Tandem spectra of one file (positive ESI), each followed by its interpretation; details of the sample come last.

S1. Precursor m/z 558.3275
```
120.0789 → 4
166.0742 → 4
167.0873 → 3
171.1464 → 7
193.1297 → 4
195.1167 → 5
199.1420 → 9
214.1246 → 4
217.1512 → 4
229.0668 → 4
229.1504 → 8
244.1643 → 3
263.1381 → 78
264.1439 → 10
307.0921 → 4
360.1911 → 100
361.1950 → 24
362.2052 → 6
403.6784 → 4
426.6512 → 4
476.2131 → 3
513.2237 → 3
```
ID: [M+H]+ of C29H43N5O6; probably CC(C)C(N)C(=O)NC(C(=O)N1CCCC1C(=O)N1CCCC1C(=O)NC(Cc1ccccc1)C(=O)O)C(C)C or a near isomer. Likely class: Polypeptides. Confidence 0.75. RT 170 s.
Peak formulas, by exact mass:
- 195.1167 C15H15+
Structure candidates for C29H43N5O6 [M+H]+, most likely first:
- CC(C)C(N)C(=O)NC(C(=O)N1CCCC1C(=O)N1CCCC1C(=O)NC(Cc1ccccc1)C(=O)O)C(C)C: 75%
- not listed: 25%

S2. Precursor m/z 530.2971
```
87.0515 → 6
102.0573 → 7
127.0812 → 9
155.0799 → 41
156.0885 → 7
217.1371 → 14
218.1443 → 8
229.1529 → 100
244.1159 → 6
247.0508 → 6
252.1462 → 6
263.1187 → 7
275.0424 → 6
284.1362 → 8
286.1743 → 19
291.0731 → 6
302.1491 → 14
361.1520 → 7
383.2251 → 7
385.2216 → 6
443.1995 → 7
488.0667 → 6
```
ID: Best ion formula, uncertain: C27H40N5O6+. Confidence 0.55. RT 156 s.
Peak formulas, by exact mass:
- 156.0885 C5H10N5O+
- 229.1529 C11H21N2O3+
- 244.1159 C11H18NO5+
- 263.1187 C17H15N2O+
- 361.1520 C17H21N4O5+
- 385.2216 C21H29N4O3+
Structure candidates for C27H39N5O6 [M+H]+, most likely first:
- CCC(C)C(NC(=O)C1CCCN1C(=O)C(Cc1ccccc1)NC(=O)C1CCCN1C(=O)CN)C(=O)O: 7%
- CC(C)CC(NC(=O)C1CCCN1C(=O)CNC(=O)C(Cc1ccccc1)NC(=O)C1CCCN1)C(=O)O (in silico): 5%
- not listed: 88%

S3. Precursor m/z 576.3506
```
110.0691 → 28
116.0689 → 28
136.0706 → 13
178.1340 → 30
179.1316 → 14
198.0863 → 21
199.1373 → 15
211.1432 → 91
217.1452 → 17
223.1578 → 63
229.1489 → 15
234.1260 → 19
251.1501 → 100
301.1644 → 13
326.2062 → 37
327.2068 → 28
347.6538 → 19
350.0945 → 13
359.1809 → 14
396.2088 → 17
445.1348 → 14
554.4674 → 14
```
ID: Best ion formula, uncertain: C28H46N7O6+. Confidence 0.59. RT 181 s.
Peak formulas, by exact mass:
- 136.0706 C3H10N3O3+
- 178.1340 C10H16N3+
- 198.0863 C8H12N3O3+
- 211.1432 C11H19N2O2+
- 396.2088 C19H30N3O6+
Structure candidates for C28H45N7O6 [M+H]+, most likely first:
- CC(C)CC(N)C(=O)NC(Cc1cnc[nH]1)C(=O)N1CCCC1C(=O)NC(CC(C)C)C(=O)N1CCCC1C(=O)O (in silico): 11%
- CC(C)CC(NC(=O)C1CCCN1C(=O)C(CC(C)C)NC(=O)C(N)Cc1cnc[nH]1)C(=O)N1CCCC1C(=O)O: 8%
- not listed: 81%

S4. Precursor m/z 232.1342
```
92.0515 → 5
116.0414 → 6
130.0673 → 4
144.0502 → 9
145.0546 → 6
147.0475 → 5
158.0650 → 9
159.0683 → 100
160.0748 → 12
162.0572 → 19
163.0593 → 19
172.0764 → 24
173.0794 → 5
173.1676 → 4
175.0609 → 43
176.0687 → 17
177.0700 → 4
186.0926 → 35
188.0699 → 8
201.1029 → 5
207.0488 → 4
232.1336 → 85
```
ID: Tentatively 1-hydroxy-2-pentylquinolin-4-one, CCCCCc1cc(=O)c2ccccc2n1O (C14H17NO2, [M+H]+). Likely class: Quinolines and derivatives. Confidence 0.56. RT 208 s.
Peak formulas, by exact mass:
- 160.0748 C10H10NO+ (loss of C4H8O)
- 172.0764 C11H10NO+ (loss of C3H8O)
- 176.0687 C10H10NO2+ (loss of C4H8)
- 186.0926 C12H12NO+ (loss of C2H6O)
- 188.0699 C11H10NO2+ (loss of C3H8)
- 232.1336 C14H18NO2+ (precursor)
Structure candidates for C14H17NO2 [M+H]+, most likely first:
- 1-hydroxy-2-pentylquinolin-4-one, CCCCCc1cc(=O)c2ccccc2n1O: 56%
- not listed: 44%

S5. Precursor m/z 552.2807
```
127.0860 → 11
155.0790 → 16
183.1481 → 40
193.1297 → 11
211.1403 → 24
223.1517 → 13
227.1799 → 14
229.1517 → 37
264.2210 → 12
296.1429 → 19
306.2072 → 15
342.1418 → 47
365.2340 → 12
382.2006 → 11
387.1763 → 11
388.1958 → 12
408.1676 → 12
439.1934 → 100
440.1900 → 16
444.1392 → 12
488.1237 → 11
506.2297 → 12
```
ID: [M+Na]+ of C27H39N5O6; a weak lead is CCC(C)C(NC(=O)C1CCCN1C(=O)CNC(=O)C1CCCN1C(=O)C(N)Cc1ccccc1)C(=O)O or something close to it. Another ion of the same compound would help confirm this. Confidence 0.50. RT 177 s.
Peak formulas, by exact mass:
- 227.1799 C17H23+
- 229.1517 C9H22N2NaO3+
- 264.2210 C14H26N5+
- 506.2297 C26H33N3NaO6+ (loss of CH6N2)

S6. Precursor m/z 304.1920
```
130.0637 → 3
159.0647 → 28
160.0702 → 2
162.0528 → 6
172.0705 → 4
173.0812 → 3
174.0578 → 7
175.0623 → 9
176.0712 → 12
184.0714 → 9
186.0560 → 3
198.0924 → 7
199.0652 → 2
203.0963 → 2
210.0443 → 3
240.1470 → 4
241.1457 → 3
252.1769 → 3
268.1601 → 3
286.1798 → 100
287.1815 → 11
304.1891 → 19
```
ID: Best ion formula, uncertain: C18H26NO3+. Confidence 0.61. RT 241 s.
Peak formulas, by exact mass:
- 176.0712 C10H10NO2+
- 286.1798 C18H24NO2+ (loss of H2O)
- 304.1891 C18H26NO3+ (precursor)

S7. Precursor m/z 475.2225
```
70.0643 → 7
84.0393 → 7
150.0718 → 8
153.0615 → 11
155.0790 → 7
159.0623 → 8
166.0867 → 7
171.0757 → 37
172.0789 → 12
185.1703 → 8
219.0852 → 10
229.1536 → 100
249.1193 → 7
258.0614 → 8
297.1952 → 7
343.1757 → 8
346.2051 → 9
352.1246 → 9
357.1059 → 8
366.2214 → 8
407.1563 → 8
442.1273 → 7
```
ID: Likely formula C20H34N4O7S ([M+H]+, ion C20H35N4O7S+). A better scan would help confirm this. Confidence 0.90. RT 150 s.
Peak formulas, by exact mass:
- 70.0643 C4H8N+
- 166.0867 C9H12NO2+
- 171.0757 C7H11N2O3+
- 229.1536 C11H21N2O3+
- 346.2051 C17H32NO4S+
- 352.1246 C17H22NO5S+
- 407.1563 C15H27N4O7S+ (loss of C5H8)

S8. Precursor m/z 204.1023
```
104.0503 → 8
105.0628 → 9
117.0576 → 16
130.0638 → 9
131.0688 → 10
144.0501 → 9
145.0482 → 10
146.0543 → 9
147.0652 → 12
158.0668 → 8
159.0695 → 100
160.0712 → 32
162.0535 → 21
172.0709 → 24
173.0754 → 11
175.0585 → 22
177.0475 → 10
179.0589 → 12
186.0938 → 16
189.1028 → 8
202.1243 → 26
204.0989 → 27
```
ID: Ion formula C12H14NO2+; adduct and structure open. A better scan would help confirm this. RT 171 s.

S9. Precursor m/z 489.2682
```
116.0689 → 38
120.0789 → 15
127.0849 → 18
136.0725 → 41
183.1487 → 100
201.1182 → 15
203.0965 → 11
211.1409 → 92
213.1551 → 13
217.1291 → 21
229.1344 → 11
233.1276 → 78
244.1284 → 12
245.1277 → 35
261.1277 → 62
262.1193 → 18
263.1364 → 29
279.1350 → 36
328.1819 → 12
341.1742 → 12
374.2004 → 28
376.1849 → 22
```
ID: [M+H]+ of C25H36N4O6; a weak lead is CC(C)CC(N)C(=O)N1CCCC1C(=O)NC(Cc1ccc(O)cc1)C(=O)N1CCCC1C(=O)O or something close to it. Likely class: Polypeptides. Confidence 0.52. RT 148 s.
Peak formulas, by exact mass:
- 120.0789 C8H10N+
- 127.0849 C6H11N2O+
- 136.0725 C3H10N3O3+
- 183.1487 C10H19N2O+
- 211.1409 C6H19N4O4+
- 217.1291 C8H17N4O3+
- 229.1344 C14H17N2O+
- 233.1276 C13H17N2O2+
- 244.1284 C10H18N3O4+
- 245.1277 C14H17N2O2+
- 261.1277 C19H17O+
- 262.1193 C13H16N3O3+
- 328.1819 C22H22N3+
- 376.1849 C19H26N3O5+
Structure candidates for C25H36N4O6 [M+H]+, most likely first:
- CC(C)CC(N)C(=O)N1CCCC1C(=O)NC(Cc1ccc(O)cc1)C(=O)N1CCCC1C(=O)O: 38%
- CCC(C)C(N)C(=O)N1CCCC1C(=O)NC(Cc1ccc(O)cc1)C(=O)N1CCCC1C(=O)O (in silico): 6%
- not listed: 56%

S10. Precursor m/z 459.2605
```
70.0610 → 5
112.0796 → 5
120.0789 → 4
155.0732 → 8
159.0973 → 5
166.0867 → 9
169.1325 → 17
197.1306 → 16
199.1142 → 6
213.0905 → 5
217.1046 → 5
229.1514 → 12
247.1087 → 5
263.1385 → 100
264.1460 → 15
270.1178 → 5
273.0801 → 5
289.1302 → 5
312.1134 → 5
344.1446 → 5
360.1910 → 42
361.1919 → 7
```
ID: Likely formula C24H34N4O5 ([M+H]+, ion C24H35N4O5+). A better scan would help confirm this. Confidence 0.71. RT 150 s.
Peak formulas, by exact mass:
- 166.0867 C9H12NO2+
- 169.1325 C9H17N2O+
- 213.0905 C14H13O2+
- 263.1385 C14H19N2O3+
- 289.1302 C14H17N4O3+
- 360.1910 C19H26N3O4+ (loss of C5H9NO)
Structure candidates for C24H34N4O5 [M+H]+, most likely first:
- CC(C)C(N)C(=O)N1CCCC1C(=O)N1CCCC1C(=O)NC(Cc1ccccc1)C(=O)O (in silico): 8%
- CC(C)C(NC(=O)C1CCCN1)C(=O)N1CCCC1C(=O)NC(Cc1ccccc1)C(=O)O (in silico): 3%
- CC(C)C(N)C(=O)N1CCCC1C(=O)NC(Cc1ccccc1)C(=O)N1CCCC1C(=O)O (in silico): 3%
- not listed: 86%

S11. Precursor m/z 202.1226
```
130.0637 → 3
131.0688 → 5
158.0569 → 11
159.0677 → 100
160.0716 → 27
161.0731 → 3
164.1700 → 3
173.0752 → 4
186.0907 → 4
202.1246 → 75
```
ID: Best ion formula, uncertain: C13H16NO+. A better scan would help confirm this. Confidence 0.64. RT 173 s.
Peak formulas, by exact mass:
- 186.0907 C12H12NO+ (loss of CH4)
- 202.1246 C13H16NO+ (precursor)
Structure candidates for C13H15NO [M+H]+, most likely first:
- 2-butyl-1H-quinolin-4-one, CCCCc1cc(=O)c2ccccc2[nH]1: 35%
- 2-(2-methylpropyl)-1H-quinolin-4-one, CC(C)Cc1cc(=O)c2ccccc2[nH]1: 3%
- not listed: 62%

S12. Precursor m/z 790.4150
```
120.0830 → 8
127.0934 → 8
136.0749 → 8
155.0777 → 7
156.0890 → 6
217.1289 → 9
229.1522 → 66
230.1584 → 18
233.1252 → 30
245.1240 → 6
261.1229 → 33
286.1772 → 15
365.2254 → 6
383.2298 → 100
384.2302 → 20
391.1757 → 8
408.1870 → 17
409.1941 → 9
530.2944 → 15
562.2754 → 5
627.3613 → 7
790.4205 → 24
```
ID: [M+H]+ of C41H55N7O9; a weak lead is CCC(C)C(NC(=O)C1CCCN1C(=O)CNC(=O)C1CCCN1C(=O)C(Cc1ccccc1)NC(=O)C1CCCN1C(=O)C(N)Cc1ccc(O)cc1)C(=O)O or something close to it. Confidence 0.67. RT 187 s.
Peak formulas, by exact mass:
- 136.0749 C8H10NO+
- 156.0890 C5H10N5O+
- 217.1289 C8H17N4O3+
- 229.1522 C11H21N2O3+
- 233.1252 C8H17N4O4+
- 245.1240 C9H17N4O4+
- 261.1229 C14H17N2O3+
- 790.4205 C41H56N7O9+ (precursor)
Structure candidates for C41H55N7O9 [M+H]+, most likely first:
- CCC(C)C(NC(=O)C1CCCN1C(=O)CNC(=O)C1CCCN1C(=O)C(Cc1ccccc1)NC(=O)C1CCCN1C(=O)C(N)Cc1ccc(O)cc1)C(=O)O: 67%
- not listed: 33%

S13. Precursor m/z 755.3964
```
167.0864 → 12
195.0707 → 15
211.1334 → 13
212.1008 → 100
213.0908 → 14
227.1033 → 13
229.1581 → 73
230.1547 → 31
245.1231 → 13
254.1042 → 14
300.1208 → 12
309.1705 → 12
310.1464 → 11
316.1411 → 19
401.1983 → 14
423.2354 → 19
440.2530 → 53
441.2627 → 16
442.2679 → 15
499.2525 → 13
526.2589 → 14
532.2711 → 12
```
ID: Likely formula C33H54N8O12 ([M+H]+, ion C33H55N8O12+). A better scan would help confirm this. Confidence 0.82. RT 160 s.
Peak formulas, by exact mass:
- 167.0864 C13H11+
- 211.1334 C12H19O3+
- 229.1581 C16H21O+
- 230.1547 C15H20NO+

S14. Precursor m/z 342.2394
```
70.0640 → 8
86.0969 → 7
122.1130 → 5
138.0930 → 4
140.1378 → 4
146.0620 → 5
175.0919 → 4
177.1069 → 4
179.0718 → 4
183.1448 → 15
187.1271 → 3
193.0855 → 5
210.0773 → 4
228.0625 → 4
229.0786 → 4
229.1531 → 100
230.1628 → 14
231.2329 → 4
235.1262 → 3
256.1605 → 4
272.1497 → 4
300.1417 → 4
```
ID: [M+H]+ of C17H31N3O4; a weak lead is diprotin A, CCC(C)C(N)C(=O)N1CCCC1C(=O)NC(C(=O)O)C(C)CC or something close to it. Likely class: Carboxylic acids and derivatives. Confidence 0.58. RT 147 s.
Peak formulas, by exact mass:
- 70.0640 C4H8N+
- 86.0969 C5H12N+
- 229.1531 C11H21N2O3+
- 231.2329 C14H31O2+
Structure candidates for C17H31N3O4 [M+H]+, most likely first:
- diprotin A, CCC(C)C(N)C(=O)N1CCCC1C(=O)NC(C(=O)O)C(C)CC: 32%
- CCC(C)C(N)C(=O)N1CCC(C(=O)NC(C(=O)O)C(C)C)CC1: 4%
- Ile-Pro-Leu, CCC(C)C(N)C(=O)N1CCCC1C(=O)NC(CC(C)C)C(=O)O: 4%
- Leu-Pro-Ile, CCC(C)C(NC(=O)C1CCCN1C(=O)C(N)CC(C)C)C(=O)O: 3%
- not listed: 57%

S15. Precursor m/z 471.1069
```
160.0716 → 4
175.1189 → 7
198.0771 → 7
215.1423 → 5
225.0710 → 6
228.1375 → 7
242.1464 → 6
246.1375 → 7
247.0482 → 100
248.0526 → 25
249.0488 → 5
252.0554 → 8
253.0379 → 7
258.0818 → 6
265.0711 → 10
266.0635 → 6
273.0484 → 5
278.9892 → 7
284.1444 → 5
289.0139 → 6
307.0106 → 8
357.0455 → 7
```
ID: Ion formula C26H16N4NaO4+; adduct and structure open. A better scan would help confirm this. Confidence 0.95. RT 206 s.

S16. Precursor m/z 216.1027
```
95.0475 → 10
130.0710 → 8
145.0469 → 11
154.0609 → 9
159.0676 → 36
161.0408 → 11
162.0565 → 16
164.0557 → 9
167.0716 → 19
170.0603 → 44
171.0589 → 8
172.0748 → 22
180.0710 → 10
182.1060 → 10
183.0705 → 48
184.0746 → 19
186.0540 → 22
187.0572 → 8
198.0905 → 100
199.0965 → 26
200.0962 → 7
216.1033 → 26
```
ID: Likely formula C13H13NO2 ([M+H]+, ion C13H14NO2+). Confidence 0.79. RT 175 s.
Peak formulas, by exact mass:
- 95.0475 C6H7O+
- 162.0565 C9H8NO2+ (loss of C4H6)
- 170.0603 C11H8NO+ (loss of C2H6O)
- 172.0748 C11H10NO+ (loss of C2H4O)
- 186.0540 C11H8NO2+ (loss of C2H6)
- 198.0905 C13H12NO+ (loss of H2O)
- 216.1033 C13H14NO2+ (precursor)

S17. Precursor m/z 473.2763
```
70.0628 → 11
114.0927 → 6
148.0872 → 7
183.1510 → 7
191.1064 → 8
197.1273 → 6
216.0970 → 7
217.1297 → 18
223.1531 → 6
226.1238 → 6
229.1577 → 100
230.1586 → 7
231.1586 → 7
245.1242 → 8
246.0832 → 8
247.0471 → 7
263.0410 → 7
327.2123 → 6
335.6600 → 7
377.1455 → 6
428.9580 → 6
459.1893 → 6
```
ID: Likely formula C25H36N4O5 ([M+H]+, ion C25H37N4O5+). Likely class: Polypeptides. A better scan would help confirm this. Confidence 0.88. RT 173 s.
Peak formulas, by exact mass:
- 114.0927 C6H12NO+
- 148.0872 C8H10N3+
- 183.1510 C10H19N2O+
- 191.1064 C12H15O2+
- 197.1273 C10H17N2O2+
- 216.0970 C8H14N3O4+
- 217.1297 C8H17N4O3+
- 226.1238 C15H16NO+
- 229.1577 C16H21O+
- 245.1242 C9H17N4O4+
- 247.0471 C10H7N4O4+
- 263.0410 C10H7N4O5+
Structure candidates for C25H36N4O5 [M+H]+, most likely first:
- CCC(C)C(NC(=O)C1CCCN1C(=O)C(Cc1ccccc1)NC(=O)C1CCCN1)C(=O)O (in silico): 15%
- CC(C)CC(NC(=O)C1CCCN1C(=O)C(Cc1ccccc1)NC(=O)C1CCCN1)C(=O)O (in silico): 3%
- not listed: 82%

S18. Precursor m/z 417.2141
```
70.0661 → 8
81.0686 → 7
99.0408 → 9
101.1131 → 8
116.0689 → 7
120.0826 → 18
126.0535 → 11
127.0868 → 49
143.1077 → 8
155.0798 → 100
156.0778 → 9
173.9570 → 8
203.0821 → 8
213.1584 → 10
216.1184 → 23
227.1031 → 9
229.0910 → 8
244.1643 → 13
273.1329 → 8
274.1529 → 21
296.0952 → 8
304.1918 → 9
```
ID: Best ion formula, uncertain: C21H29N4O5+. Confidence 0.58. RT 148 s.
Peak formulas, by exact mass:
- 70.0661 C4H8N+
- 81.0686 C6H9+
- 120.0826 C8H10N+
- 127.0868 C6H11N2O+
- 143.1077 C8H15O2+
- 155.0798 C7H11N2O2+
- 156.0778 C6H10N3O2+
- 203.0821 C11H11N2O2+
- 213.1584 C11H21N2O2+
- 227.1031 C10H15N2O4+
- 229.0910 C8H13N4O4+
- 244.1643 C11H22N3O3+
- 273.1329 C14H17N4O2+
- 274.1529 C15H20N3O2+
- 304.1918 C18H26NO3+
Structure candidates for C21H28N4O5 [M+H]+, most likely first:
- NCC(=O)N1CCCC1C(=O)NC(Cc1ccccc1)C(=O)N1CCCC1C(=O)O (in silico): 5%
- CC=C(NC(=O)C(C)N)C(=O)NC(Cc1ccccc1)C(=O)N1CCCC1C(=O)O (in silico): 5%
- NC(Cc1ccccc1)C(=O)N1CCCC1C(=O)NCC(=O)N1CCCC1C(=O)O: 3%
- not listed: 87%

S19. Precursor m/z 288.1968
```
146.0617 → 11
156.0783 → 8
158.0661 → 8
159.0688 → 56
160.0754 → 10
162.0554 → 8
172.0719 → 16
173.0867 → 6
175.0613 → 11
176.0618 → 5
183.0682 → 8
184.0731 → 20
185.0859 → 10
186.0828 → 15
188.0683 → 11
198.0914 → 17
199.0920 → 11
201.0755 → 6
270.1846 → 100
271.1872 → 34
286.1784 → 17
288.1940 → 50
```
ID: Best ion formula, uncertain: C18H26NO2+. A better scan would help confirm this. Confidence 0.82. RT 232 s.
Peak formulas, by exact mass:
- 146.0617 C9H8NO+
- 160.0754 C10H10NO+
- 162.0554 C9H8NO2+
- 270.1846 C18H24NO+ (loss of H2O)
- 288.1940 C18H26NO2+ (precursor)

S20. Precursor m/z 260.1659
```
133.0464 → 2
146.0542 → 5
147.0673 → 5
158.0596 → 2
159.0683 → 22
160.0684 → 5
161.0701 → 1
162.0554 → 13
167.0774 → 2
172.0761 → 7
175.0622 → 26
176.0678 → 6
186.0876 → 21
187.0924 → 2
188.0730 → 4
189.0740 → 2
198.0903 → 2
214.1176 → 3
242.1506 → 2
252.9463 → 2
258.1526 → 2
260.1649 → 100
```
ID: Probably not a sample metabolite as such: calcium adduct ion, CaC15H26N+. Confidence 0.70. RT 212 s.

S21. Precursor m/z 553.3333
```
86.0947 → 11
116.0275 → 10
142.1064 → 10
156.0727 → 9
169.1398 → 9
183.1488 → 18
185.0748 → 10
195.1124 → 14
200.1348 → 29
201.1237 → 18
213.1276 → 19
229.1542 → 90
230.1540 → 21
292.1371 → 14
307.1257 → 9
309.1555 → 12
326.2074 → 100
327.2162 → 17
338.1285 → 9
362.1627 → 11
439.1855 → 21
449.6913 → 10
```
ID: [M+H]+ of C26H44N6O7; a weak lead is CCC(C)C(NC(=O)C(N)CC(N)=O)C(=O)N1CCCC1C(=O)N1CCCC1C(=O)NC(CC(C)C)C(=O)O or something close to it. Likely class: Polypeptides. A better scan would help confirm this. Confidence 0.52. RT 163 s.
Peak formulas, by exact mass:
- 86.0947 C5H12N+
- 183.1488 C10H19N2O+
- 195.1124 C10H15N2O2+
- 201.1237 C9H17N2O3+
- 213.1276 C15H17O+
- 229.1542 C11H21N2O3+
- 230.1540 C15H20NO+
- 309.1555 C14H21N4O4+
- 326.2074 C16H28N3O4+
Structure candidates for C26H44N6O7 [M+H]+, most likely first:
- CCC(C)C(NC(=O)C(N)CC(N)=O)C(=O)N1CCCC1C(=O)N1CCCC1C(=O)NC(CC(C)C)C(=O)O: 28%
- CCC(C)C(NC(=O)C1CCCN1C(=O)C1CCCN1C(=O)C(NC(=O)C(N)CC(N)=O)C(C)CC)C(=O)O (in silico): 8%
- not listed: 64%

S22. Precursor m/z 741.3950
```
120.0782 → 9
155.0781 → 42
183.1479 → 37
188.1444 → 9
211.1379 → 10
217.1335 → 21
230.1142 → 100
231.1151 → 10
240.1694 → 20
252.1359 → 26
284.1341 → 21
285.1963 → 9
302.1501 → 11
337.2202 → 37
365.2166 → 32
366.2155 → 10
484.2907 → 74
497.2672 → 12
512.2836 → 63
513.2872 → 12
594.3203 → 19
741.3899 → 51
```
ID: [M+H]+ of C36H52N8O9; a weak lead is CCC(C)C(NC(=O)C1CCCN1C(=O)CNC(=O)C1CCCN1C(=O)C(N)Cc1ccccc1)C(=O)N1CCCC1C(=O)NC(CC(N)=O)C(=O)O or something close to it. Confidence 0.53. RT 166 s.
Peak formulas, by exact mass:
- 183.1479 C10H19N2O+
- 188.1444 C13H18N+
- 217.1335 C13H17N2O+
- 302.1501 C16H20N3O3+
- 741.3899 C36H53N8O9+ (precursor)
Structure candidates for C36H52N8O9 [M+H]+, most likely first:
- CCC(C)C(NC(=O)C1CCCN1C(=O)CNC(=O)C1CCCN1C(=O)C(N)Cc1ccccc1)C(=O)N1CCCC1C(=O)NC(CC(N)=O)C(=O)O: 53%
- CC(C)CC(NC(=O)C1CCCN1C(=O)CNC(=O)C1CCCN1C(=O)C(N)Cc1ccccc1)C(=O)N1CCCC1C(=O)NC(CC(N)=O)C(=O)O (in silico): 3%
- not listed: 44%

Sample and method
Source: Pseudomonas aeruginosa
MS platform: microTOF LC
Genotype: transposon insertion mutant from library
Strain: PA14
Extract: ethyl acetate/methanol
Project: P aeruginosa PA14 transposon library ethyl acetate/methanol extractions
